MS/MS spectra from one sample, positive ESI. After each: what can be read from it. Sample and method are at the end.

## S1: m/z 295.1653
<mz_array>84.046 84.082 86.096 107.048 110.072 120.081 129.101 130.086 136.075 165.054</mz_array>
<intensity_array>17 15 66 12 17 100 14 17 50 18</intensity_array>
<assignment>"" "" "C5H12N+" "C7H7O+ (loss of C8H16N2O3)" "" "" "C6H13N2O+ (loss of C9H10O3)" "C6H12NO2+ (loss of C9H11NO2)" "C8H10NO+ (loss of C7H13NO3)" "C9H9O3+ (loss of C6H14N2O)"</assignment>
Result: Ion C15H23N2O4+, likely [M+H]+ of C15H22N2O4; structure open. This scan alone may not settle the call. (p = 0.75). tR 2.3 min.
Ranked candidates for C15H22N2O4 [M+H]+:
  H-Leu-Tyr-OH, CC(C)CC(N)C(=O)NC(Cc1ccc(O)cc1)C(=O)O, p=0.15
  Ile-Tyr, CCC(C)C(N)C(=O)NC(Cc1ccc(O)cc1)C(=O)O, p=0.03
  something else, p=0.82

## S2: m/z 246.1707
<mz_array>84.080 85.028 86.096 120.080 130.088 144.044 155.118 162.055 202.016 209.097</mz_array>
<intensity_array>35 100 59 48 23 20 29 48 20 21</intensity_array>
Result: Small ions: 86.096 C5H12N+, 85.028 C4H5O2+, 84.080 C5H10N+. Formula: undetermined. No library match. tR 2.5 min.

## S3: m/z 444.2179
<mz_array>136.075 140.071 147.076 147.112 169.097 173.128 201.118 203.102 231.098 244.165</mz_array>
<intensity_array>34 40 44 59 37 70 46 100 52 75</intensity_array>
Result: Small ions: 173.128 C8H17N2O2+, 147.112 C6H15N2O2+, 147.076 C5H11N2O3+, 140.071 C7H10NO2+. Formula: undetermined. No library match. tR 2.5 min.

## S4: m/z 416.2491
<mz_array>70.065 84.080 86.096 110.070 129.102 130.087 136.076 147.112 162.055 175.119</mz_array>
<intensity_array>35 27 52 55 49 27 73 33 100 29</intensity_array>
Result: Small ions: 147.112 C6H15N2O2+, 129.102 C6H13N2O+, 86.096 C5H12N+, 84.080 C5H10N+, 70.065 C4H8N+. Formula: undetermined. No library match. tR 2.5 min.

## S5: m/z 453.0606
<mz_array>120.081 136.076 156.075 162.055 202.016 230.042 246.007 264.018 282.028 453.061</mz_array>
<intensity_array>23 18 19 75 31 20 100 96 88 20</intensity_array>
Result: Small ions: 156.075 C6H10N3O2+. Formula: undetermined. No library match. tR 2.5 min.

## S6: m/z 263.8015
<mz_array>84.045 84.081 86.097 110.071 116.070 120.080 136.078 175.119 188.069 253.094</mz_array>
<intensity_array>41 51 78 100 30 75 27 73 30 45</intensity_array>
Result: Formula: undetermined. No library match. tR 2.3 min.

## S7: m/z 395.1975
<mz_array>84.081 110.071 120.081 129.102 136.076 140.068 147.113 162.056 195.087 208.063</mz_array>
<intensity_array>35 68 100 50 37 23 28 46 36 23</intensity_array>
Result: Small ions: 136.076 C8H10NO+, 129.102 C6H13N2O+, 120.081 C8H10N+, 84.081 C5H10N+. Formula: undetermined. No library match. tR 2.4 min.

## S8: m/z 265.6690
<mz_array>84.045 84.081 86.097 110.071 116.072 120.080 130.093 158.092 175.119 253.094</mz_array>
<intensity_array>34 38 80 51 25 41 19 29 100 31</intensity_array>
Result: Formula: undetermined. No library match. tR 2.3 min.

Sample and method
Sample origin: Mus musculus
Instrument: maXis
Preparation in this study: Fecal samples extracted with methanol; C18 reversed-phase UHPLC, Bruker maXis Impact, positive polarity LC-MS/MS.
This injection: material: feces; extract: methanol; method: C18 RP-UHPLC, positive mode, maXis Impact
Dataset: SEED Mouse Fecal
